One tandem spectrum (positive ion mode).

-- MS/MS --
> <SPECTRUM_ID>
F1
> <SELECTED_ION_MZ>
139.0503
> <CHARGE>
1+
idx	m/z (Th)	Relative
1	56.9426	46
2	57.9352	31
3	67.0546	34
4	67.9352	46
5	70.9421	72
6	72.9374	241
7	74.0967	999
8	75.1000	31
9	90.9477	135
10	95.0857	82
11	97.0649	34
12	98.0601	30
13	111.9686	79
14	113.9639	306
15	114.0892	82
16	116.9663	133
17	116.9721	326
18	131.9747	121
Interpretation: Ion formula probably C6H7N2O2+. This spectrum alone may not be enough to confirm it. Much of the strong signal is not assigned to this ion. Retention 527 s.

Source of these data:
Organism or sample type: Mus musculus
Acquired on: Q Exactive
Study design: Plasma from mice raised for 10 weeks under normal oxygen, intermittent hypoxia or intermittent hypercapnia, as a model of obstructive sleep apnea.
Material: blood plasma
Time: 10 weeks
Dataset: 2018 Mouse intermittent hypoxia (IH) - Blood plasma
Tags: intermittent hypoxia, Blood plasma
MassIVE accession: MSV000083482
